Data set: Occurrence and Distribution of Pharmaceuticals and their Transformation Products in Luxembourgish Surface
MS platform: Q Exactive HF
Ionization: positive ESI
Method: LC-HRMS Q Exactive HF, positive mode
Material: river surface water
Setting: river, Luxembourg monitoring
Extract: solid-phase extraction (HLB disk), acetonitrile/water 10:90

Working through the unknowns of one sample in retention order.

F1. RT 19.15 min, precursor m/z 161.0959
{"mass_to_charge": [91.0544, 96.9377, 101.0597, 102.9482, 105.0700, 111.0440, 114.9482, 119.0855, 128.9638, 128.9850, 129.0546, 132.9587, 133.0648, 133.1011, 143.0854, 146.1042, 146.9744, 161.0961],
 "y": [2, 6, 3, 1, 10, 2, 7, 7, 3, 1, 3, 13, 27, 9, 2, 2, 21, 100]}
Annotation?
Ion formula C11H13O+; adduct and structure open.

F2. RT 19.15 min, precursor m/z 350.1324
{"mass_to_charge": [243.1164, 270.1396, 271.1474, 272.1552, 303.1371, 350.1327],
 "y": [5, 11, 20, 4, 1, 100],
 "ann": ["C11H19N2O2S+ (loss of C6H2FN)", "C16H17FN3+ (loss of CH4O2S)", "C16H18FN3+•", "C16H19FN3+ (loss of CH2O2S)", "", "C17H21FN3O2S+ (precursor)"]}
What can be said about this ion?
Ion C17H21FN3O2S+, likely [M+H]+ of C17H20FN3O2S; structure open.
Possible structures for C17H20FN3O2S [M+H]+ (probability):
0.27 C=Cc1c(-c2ccc(F)cc2)nc(N(C)S(C)(=O)=O)nc1C(C)C
0.73 something else

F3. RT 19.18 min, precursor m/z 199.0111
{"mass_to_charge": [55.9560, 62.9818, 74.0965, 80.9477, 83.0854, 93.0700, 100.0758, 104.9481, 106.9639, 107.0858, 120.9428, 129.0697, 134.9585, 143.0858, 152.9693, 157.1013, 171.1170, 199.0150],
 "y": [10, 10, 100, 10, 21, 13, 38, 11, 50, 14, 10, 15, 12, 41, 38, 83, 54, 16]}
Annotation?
Probably not a sample metabolite as such: nickel adduct ion, NiC4H13O5+.

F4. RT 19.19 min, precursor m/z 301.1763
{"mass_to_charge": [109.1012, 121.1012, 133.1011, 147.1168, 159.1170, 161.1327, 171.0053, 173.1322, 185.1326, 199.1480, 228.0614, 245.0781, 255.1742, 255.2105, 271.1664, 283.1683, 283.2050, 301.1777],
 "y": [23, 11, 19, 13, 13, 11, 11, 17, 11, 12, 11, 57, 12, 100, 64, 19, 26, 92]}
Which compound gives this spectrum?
Best ion formula, uncertain: C14H25N2O5+. This spectrum alone may not be enough to confirm it.

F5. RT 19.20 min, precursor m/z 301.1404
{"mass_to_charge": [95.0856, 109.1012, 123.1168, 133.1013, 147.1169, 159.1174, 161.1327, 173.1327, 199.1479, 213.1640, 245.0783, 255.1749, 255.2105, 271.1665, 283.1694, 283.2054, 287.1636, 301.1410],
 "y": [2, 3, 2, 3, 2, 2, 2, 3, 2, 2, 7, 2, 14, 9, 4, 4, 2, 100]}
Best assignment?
Best ion formula, uncertain: C16H22NaO4+. This scan alone may not settle the call.

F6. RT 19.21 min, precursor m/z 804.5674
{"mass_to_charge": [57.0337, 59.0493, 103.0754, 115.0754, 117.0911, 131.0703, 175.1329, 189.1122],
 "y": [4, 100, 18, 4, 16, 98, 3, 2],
 "ann": ["C3H5O+", "C3H7O+", "C5H11O2+", "", "C6H13O2+", "C6H11O3+", "", ""]}
What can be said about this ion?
Best ion formula, uncertain: C39H82NO15+.
Possible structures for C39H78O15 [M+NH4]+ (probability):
0.11 CC(O)COC(C)COC(C)COC(C)COC(C)COC(C)COC(C)COC(C)COC(C)COC(C)COC(C)COC(C)COC(C)C(=O)O (in silico)
0.06 CC(O)COC(C)COC(C)COC(C)COC(C)COC(C)COC(C)COC(C)COC(C)COC(C)COC(C)COC(C)COCCC(=O)O
0.83 something else

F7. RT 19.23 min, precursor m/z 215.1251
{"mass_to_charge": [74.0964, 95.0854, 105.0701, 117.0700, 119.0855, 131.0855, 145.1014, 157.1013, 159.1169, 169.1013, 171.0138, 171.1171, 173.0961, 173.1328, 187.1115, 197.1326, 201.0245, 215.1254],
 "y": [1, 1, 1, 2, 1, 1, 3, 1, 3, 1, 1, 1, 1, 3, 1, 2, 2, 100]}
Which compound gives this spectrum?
By mass alone: 74.0964 C4H12N+.

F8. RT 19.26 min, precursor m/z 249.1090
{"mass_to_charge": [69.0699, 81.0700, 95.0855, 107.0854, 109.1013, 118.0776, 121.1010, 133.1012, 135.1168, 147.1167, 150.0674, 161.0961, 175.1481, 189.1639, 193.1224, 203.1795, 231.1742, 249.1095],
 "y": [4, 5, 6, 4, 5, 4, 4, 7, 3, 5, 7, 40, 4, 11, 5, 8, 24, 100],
 "ann": ["C5H9+ (loss of C7H9NaO4)", "C6H9+ (loss of C6H9NaO4)", "C7H11+ (loss of C5H7NaO4)", "C8H11+ (loss of C4H7NaO4)", "C8H13+ (loss of C4H5NaO4)", "", "C9H13+ (loss of C3H5NaO4)", "C10H13+ (loss of C2H5NaO4)", "C10H15+ (loss of C2H3NaO4)", "C11H15+ (loss of CH3NaO4)", "C9H10O2+•", "C11H13O+ (loss of CH5NaO3)", "", "", "", "", "", "C12H18NaO4+ (precursor)"]}
Annotation?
Best ion formula, uncertain: C12H18NaO4+. Another ion of the same compound would help confirm this.

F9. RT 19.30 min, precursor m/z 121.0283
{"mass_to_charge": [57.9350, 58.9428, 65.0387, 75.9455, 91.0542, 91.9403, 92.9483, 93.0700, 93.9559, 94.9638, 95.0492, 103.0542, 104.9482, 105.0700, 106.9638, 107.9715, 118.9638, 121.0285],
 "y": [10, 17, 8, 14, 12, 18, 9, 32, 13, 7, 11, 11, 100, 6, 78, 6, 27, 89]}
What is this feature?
Best ion formula, uncertain: C7H5O2+. Much of the strong signal is not assigned to this ion.

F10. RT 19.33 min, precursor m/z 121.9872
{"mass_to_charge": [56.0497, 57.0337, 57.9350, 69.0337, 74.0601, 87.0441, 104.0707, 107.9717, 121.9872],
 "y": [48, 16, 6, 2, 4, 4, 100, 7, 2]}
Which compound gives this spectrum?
Reads as inorganic or metal-containing ion. This scan alone may not settle the call.

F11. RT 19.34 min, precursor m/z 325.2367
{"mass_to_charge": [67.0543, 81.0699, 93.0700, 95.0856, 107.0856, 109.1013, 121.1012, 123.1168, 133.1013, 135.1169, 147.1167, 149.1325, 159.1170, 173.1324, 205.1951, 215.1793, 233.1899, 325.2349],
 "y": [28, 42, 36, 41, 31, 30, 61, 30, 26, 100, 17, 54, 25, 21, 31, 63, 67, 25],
 "ann": ["C5H7+", "C6H9+", "C7H9+", "C7H11+", "C8H11+", "C8H13+", "C9H13+", "C9H15+", "C10H13+ (loss of C9H20O4)", "C10H15+ (loss of C9H18O4)", "C11H15+ (loss of C8H18O4)", "C11H17+ (loss of C8H16O4)", "C12H15+ (loss of C7H18O4)", "C13H17+ (loss of C6H16O4)", "C15H25+ (loss of C4H8O4)", "C16H23+ (loss of C3H10O4)", "C16H25O+ (loss of C3H8O3)", "C19H33O4+ (precursor)"]}
Best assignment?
Probably MG 16:3, C19H32O4, as [M+H]+.

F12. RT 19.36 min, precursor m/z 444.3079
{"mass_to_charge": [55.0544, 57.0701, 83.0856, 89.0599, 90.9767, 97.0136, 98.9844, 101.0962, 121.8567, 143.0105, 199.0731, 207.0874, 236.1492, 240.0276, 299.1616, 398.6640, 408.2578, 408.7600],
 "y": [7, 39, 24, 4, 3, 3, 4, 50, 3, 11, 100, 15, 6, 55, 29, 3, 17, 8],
 "ann": ["C4H7+", "C4H9+", "C6H11+", "", "", "", "H4O4P+", "C6H13O+", "", "C2H8O5P+", "C6H16O5P+", "", "", "", "C12H28O6P+ (loss of C8H19NO)", "", "", ""]}
What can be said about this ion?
Ion C20H47NO7P+, likely [M+NH4]+ of C20H43O7P; structure open. This scan alone may not settle the call.

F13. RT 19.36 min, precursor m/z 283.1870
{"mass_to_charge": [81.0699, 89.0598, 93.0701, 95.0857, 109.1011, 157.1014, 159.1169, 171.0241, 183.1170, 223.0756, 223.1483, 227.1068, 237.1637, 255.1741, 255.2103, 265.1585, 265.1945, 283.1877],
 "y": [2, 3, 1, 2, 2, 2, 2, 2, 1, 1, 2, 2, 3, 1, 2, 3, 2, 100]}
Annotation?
Best ion formula, uncertain: C14H28NaO4+. This spectrum alone may not be enough to confirm it.

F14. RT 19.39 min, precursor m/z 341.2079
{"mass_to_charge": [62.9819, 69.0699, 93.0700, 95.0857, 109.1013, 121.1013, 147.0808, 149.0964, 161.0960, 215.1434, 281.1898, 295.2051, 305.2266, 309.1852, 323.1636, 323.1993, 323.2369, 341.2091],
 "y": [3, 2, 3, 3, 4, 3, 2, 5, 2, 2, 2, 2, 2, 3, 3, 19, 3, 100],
 "ann": ["", "C5H9+", "C7H9+", "C7H11+", "C8H13+", "C9H13+", "C10H11O+ (loss of C10H19NaO2)", "C10H13O+ (loss of C10H17NaO2)", "C11H13O+ (loss of C9H17NaO2)", "C15H19O+ (loss of C5H11NaO2)", "C20H25O+ (loss of H5NaO2)", "", "", "", "", "C20H28NaO2+ (loss of H2O)", "", "C20H30NaO3+ (precursor)"]}
What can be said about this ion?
Best ion formula, uncertain: C20H30NaO3+. This scan alone may not settle the call.

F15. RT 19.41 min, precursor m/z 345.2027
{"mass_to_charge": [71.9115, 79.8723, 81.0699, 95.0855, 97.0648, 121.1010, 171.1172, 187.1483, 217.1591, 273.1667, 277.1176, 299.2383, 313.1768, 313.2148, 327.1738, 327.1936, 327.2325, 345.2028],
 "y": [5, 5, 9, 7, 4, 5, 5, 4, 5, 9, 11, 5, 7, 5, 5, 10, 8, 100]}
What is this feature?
Ion formula C19H30NaO4+; adduct and structure open. This scan alone may not settle the call.

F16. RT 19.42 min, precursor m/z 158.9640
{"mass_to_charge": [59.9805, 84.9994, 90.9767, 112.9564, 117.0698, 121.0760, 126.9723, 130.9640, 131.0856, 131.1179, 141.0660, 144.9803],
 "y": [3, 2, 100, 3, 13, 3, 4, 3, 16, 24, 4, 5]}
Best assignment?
Reads as inorganic or metal-containing ion.

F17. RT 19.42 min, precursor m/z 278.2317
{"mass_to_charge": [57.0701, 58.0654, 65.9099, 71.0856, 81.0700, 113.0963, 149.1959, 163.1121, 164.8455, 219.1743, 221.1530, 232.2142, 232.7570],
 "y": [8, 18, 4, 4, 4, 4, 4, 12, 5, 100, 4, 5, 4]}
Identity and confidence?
By mass alone: 58.0654 C3H8N+, 57.0701 C4H9+.

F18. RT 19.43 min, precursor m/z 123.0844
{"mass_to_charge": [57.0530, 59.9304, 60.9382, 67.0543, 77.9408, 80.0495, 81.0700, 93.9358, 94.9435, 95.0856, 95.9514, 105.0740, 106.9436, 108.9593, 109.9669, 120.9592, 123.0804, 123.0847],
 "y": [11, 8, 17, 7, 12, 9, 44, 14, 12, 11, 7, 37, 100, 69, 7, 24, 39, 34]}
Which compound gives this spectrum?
Reads as inorganic or metal-containing ion. This scan alone may not settle the call.

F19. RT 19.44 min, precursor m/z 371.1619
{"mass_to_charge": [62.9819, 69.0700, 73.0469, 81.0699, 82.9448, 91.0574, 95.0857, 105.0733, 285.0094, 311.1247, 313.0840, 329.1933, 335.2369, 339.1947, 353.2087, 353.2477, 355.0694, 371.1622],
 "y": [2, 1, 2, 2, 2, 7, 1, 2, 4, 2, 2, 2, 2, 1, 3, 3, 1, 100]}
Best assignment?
By mass alone: 95.0857 C7H11+, 81.0699 C6H9+, 69.0700 C5H9+.

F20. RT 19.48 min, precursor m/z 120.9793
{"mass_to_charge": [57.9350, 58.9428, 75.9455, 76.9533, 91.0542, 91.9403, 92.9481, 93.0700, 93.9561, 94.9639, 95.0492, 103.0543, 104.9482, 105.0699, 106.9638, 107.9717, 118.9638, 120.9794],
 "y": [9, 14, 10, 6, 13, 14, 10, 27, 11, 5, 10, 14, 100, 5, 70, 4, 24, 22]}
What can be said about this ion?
Reads as inorganic or metal-containing ion.

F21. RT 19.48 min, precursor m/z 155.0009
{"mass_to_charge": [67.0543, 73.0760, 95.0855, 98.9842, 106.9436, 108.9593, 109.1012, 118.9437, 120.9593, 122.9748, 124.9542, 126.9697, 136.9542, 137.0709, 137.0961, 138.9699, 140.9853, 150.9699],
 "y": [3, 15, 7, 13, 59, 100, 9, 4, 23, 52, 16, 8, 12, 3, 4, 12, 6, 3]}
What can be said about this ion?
Losses from the precursor: CH4O to 122.9748, C2H6O to 108.9593.

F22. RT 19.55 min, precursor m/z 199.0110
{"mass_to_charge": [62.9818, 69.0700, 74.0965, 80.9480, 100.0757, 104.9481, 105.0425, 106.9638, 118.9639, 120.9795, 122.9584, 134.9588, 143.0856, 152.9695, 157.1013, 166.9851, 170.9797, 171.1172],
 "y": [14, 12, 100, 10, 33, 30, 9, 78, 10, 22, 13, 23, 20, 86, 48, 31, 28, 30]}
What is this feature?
Probably not a sample metabolite as such: nickel adduct ion, NiC4H13O5+.

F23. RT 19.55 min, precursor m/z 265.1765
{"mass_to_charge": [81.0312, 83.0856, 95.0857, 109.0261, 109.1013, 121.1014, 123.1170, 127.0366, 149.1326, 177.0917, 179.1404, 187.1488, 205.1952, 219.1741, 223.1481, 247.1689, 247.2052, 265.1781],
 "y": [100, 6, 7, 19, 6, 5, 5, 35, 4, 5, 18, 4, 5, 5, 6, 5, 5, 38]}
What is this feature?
Best ion formula, uncertain: C11H25N2O5+. This spectrum alone may not be enough to confirm it. Much of the strong signal is not assigned to this ion.

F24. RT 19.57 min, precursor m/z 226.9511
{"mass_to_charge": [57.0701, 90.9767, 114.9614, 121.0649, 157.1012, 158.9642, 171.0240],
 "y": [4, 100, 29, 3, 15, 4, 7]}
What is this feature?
Probably not a sample metabolite as such: salt cluster ion, C3H3O6Na4+.

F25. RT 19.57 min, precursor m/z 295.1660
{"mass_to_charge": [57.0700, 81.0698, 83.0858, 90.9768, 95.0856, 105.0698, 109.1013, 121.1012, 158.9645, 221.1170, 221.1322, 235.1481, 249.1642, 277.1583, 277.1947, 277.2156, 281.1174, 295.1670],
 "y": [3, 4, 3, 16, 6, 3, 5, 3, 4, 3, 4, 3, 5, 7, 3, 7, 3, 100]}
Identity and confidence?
Best ion formula, uncertain: C18H24NaO2+. Another ion of the same compound would help confirm this.
